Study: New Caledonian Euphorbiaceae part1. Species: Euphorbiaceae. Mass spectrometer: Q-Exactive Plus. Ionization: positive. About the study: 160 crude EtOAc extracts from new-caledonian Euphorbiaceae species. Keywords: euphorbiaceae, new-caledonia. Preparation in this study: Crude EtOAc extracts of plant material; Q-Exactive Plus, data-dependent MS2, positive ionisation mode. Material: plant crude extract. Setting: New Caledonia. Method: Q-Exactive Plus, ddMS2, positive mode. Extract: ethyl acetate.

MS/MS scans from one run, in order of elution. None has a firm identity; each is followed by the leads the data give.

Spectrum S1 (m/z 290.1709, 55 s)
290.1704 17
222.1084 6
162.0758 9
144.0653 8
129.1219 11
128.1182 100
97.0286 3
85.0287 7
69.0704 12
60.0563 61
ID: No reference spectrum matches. No formula scored well. Low-mass fragments fit 144.0653 C6H10NO3+, 128.1182 C6H14N3+, 85.0287 C4H5O2+, 69.0704 C5H9+.

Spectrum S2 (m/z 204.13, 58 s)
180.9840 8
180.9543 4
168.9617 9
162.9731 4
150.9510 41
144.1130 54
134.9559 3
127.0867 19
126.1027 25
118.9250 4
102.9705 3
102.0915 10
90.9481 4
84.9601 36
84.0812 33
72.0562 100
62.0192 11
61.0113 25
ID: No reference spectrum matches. No formula scored well.

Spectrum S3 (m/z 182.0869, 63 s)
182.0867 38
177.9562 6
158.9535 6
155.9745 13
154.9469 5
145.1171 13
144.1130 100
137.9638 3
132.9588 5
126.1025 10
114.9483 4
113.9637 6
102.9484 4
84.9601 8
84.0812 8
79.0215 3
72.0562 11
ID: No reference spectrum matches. No formula scored well.

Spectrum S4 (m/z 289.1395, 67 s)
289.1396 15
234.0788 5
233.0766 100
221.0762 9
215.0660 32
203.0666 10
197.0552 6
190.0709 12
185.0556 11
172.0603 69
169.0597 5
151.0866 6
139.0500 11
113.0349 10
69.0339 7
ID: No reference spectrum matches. No formula scored well. Low-mass fragments fit 139.0500 C6H7N2O2+, 113.0349 C4H5N2O2+, 69.0339 C4H5O+.

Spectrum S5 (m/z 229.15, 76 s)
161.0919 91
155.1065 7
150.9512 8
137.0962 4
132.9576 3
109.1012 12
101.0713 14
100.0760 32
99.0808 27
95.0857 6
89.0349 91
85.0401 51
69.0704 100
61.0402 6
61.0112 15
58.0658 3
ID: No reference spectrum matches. No formula scored well.

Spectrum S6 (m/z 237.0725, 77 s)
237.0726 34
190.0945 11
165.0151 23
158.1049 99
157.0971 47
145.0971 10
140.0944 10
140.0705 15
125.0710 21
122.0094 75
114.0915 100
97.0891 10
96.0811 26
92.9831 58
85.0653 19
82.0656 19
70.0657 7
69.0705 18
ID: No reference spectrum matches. No formula scored well. Low-mass fragments fit 85.0653 C5H9O+, 69.0705 C5H9+.

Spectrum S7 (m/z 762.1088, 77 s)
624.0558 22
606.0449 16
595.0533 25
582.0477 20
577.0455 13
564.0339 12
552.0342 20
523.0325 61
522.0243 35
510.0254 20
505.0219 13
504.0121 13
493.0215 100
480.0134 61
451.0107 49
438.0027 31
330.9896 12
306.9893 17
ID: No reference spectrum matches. No formula scored well.

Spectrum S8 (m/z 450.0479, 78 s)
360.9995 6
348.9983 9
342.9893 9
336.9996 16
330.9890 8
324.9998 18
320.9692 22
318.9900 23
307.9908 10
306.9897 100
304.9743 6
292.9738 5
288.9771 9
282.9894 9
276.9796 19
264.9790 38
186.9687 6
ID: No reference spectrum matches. No formula scored well.

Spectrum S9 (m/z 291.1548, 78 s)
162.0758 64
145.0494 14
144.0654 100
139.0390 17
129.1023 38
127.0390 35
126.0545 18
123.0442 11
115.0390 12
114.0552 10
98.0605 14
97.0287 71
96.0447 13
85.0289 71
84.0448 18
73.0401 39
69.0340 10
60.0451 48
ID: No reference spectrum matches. No formula scored well. Low-mass fragments fit 144.0654 C6H10NO3+, 123.0442 C7H7O2+, 115.0390 C5H7O3+, 114.0552 C5H8NO2+, 98.0605 C5H8NO+, 97.0287 C5H5O2+, 96.0447 C5H6NO+, 85.0289 C4H5O2+, 84.0448 C4H6NO+, 73.0401 C2H5N2O+, 69.0340 C4H5O+, 60.0451 C2H6NO+. Commonly read as 84.0448 (glutamate or glutamine fragment), though other structures fit.

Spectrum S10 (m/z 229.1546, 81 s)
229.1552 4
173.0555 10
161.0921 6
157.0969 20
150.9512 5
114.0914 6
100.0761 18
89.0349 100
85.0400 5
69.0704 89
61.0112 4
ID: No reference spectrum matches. No formula scored well. Low-mass fragments fit 161.0921 C6H13N2O3+, 100.0761 C5H10NO+, 69.0704 C5H9+.

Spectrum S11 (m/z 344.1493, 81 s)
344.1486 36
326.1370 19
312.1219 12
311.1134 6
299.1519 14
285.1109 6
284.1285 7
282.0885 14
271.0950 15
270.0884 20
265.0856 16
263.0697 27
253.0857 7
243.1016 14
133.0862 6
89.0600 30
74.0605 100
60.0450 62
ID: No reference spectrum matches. No formula scored well. Low-mass fragments fit 89.0600 C4H9O2+, 74.0605 C3H8NO+, 60.0450 C2H6NO+. Commonly read as 89.0600 (polyethylene glycol unit), though other structures fit.

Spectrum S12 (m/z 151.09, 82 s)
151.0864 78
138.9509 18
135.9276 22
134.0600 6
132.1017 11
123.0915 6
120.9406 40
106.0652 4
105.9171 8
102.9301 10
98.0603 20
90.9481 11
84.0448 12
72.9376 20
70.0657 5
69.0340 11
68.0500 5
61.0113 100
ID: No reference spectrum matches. No formula scored well.

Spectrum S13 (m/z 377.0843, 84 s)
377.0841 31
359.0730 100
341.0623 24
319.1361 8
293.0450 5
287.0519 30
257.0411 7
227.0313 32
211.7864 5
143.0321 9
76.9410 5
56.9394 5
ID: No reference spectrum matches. No formula scored well.

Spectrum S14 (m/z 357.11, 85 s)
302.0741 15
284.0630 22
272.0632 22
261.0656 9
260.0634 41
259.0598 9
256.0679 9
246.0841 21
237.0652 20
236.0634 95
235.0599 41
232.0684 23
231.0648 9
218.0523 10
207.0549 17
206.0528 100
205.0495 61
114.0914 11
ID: Likely calcium adduct ion: CaC9H25N4O6S+. Estimated probability 0.54.

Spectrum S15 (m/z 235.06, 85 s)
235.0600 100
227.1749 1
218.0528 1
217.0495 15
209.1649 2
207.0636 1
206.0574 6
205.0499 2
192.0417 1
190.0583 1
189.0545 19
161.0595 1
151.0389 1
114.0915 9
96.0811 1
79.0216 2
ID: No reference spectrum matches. No formula scored well.
